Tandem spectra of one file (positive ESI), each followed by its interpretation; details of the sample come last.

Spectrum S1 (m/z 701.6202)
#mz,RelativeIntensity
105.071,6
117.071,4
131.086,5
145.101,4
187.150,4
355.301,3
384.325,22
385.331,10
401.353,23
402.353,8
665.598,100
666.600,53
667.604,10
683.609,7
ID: Tentative composition C44H81N2O4+. Likely class: Fatty Acyls. Eluted at 450 s.
Chance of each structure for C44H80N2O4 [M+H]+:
CCCCCCC(O)CCCCCCCCCCC(=O)NCc1cccc(CNC(=O)CCCCCCCCCCC(O)CCCCCC)c1, p=0.28
CCCCCCC(O)CCCCCCCCCCC(=O)NCc1ccc(CNC(=O)CCCCCCCCCCC(O)CCCCCC)cc1, p=0.17
CCCCCCCC(O)CCCCCCCCCC(=O)NCc1cccc(CNC(=O)CCCCCCCCCC(O)CCCCCCC)c1, p=0.03
none of these, p=0.52

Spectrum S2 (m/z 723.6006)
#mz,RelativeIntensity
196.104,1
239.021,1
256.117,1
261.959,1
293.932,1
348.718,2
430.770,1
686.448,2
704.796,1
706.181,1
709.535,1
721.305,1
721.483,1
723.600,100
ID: Tentative composition C44H80N2NaO4+. This ion alone may not settle the call. Eluted at 450 s.

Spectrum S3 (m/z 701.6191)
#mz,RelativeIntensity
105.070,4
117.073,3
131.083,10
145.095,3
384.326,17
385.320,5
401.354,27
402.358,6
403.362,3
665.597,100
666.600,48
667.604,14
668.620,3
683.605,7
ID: [M+H]+ of C44H80N2O4; a weak lead is CCCCCCC(O)CCCCCCCCCCC(=O)NCc1cccc(CNC(=O)CCCCCCCCCCC(O)CCCCCC)c1 or something close to it. Likely class: Fatty Acyls. Eluted at 451 s.
Chance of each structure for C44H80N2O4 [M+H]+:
CCCCCCC(O)CCCCCCCCCCC(=O)NCc1cccc(CNC(=O)CCCCCCCCCCC(O)CCCCCC)c1, p=0.51
CCCCCCC(O)CCCCCCCCCCC(=O)NCc1ccc(CNC(=O)CCCCCCCCCCC(O)CCCCCC)cc1, p=0.05
none of these, p=0.44

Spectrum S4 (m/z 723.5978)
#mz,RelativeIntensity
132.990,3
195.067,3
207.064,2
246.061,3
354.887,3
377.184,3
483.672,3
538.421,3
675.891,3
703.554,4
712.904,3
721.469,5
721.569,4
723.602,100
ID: Tentative composition C44H80N2NaO4+. This ion alone may not settle the call. Eluted at 451 s.

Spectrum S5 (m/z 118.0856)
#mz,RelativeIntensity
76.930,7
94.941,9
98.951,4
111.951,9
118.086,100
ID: Tentative composition C5H12NO2+. Eluted at 451 s.

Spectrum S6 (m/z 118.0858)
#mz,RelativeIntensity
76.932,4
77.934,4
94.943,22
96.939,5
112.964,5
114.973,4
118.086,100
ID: Tentative composition C5H12NO2+. Eluted at 452 s.

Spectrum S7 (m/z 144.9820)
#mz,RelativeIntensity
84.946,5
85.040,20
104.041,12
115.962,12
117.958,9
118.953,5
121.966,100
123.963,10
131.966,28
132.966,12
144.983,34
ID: Likely inorganic or metal-containing ion. Eluted at 457 s.

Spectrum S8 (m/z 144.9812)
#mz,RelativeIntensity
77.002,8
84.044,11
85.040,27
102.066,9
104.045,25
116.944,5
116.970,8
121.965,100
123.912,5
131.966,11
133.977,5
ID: Likely inorganic or metal-containing ion. Eluted at 460 s.

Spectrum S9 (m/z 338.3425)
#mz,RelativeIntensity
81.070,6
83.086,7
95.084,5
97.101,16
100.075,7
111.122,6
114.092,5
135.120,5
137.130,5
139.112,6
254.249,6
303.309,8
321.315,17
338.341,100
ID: A weak lead: FA 22:1 amide, C22H43NO, [M+H]+. Eluted at 464 s.

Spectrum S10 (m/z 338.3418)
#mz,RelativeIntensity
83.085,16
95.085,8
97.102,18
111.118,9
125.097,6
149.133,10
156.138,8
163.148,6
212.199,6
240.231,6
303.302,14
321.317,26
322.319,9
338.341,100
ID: Ion formula C22H44NO+; adduct and structure open. Likely class: Fatty Acyls. Eluted at 465 s.

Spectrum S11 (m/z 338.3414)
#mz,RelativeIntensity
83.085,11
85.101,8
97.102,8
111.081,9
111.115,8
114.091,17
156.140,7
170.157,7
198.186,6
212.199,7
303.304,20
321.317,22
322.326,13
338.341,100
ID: Ion formula C22H44NO+; adduct and structure open. A better scan would help confirm this. Eluted at 466 s.

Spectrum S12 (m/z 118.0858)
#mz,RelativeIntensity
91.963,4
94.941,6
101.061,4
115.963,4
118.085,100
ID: Ion formula C5H12NO2+; adduct and structure open. Eluted at 467 s.

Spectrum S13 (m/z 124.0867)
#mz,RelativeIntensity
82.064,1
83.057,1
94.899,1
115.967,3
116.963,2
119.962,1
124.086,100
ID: Tentative composition C6H10N3+. Eluted at 467 s.

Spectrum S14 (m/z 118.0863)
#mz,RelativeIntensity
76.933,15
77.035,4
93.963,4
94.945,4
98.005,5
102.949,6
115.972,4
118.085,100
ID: Tentative composition C5H12NO2+. Eluted at 468 s.

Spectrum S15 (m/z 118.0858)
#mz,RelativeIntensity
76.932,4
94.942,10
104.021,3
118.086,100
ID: Tentative composition C5H12NO2+. Eluted at 470 s.

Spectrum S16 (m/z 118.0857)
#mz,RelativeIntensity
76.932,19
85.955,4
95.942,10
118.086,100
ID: Tentative composition C5H12NO2+. Eluted at 471 s.

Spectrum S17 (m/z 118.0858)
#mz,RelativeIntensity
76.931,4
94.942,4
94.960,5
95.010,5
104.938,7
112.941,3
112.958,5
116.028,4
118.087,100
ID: Tentative composition C5H12NO2+. Eluted at 472 s.

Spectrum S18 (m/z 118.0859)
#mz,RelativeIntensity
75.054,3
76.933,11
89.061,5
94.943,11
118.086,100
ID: Ion formula C5H12NO2+; adduct and structure open. Eluted at 478 s.

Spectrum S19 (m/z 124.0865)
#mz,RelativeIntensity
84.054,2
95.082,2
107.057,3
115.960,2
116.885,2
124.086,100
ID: C6H10N3+; most likely C6H9N3 as [M+H]+. No structure assigned. Eluted at 479 s.

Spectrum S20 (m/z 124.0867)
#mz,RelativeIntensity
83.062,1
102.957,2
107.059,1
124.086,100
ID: Tentative composition C6H10N3+. A better scan would help confirm this. Eluted at 484 s.

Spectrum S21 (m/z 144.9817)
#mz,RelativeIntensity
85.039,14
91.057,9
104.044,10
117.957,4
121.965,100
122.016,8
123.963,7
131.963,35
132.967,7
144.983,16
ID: Likely inorganic or metal-containing ion. Eluted at 484 s.

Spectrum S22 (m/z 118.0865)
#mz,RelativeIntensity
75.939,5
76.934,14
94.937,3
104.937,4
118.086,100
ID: Ion formula C5H12NO2+; adduct and structure open. A better scan would help confirm this. Eluted at 485 s.

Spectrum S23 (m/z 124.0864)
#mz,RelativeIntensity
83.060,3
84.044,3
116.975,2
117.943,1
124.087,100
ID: Tentative composition C6H10N3+. Eluted at 485 s.

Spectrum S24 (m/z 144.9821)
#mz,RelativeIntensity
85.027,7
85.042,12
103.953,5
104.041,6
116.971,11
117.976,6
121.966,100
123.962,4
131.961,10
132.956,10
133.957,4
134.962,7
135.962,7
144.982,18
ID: Likely inorganic or metal-containing ion. Eluted at 486 s.

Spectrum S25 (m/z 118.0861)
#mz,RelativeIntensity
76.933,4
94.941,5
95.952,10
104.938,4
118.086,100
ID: Ion formula C5H12NO2+; adduct and structure open. Eluted at 487 s.

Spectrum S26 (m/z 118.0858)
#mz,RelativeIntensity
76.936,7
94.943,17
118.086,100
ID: Tentative composition C5H12NO2+. A better scan would help confirm this. Eluted at 488 s.

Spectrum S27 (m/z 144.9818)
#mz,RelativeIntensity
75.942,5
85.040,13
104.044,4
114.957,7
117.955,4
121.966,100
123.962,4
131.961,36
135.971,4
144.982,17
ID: Likely inorganic or metal-containing ion. Eluted at 491 s.

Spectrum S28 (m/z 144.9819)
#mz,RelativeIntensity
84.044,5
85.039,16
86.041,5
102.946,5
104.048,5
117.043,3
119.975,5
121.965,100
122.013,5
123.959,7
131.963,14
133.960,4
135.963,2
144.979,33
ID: Likely inorganic or metal-containing ion. Eluted at 492 s.

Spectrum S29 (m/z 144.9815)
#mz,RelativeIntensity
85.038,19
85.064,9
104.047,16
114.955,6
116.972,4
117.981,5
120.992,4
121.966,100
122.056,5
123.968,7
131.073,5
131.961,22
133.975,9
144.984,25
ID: Tentative composition C2H7ClO3P+. A better scan would help confirm this. Some main peaks are unassigned, so the spectrum may be mixed. Eluted at 492 s.

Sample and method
MS platform: maXis
Method: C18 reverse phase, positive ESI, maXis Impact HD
Run type: blank
Data set: HMP cultures full set
Tags: bacteria, cultures, gut
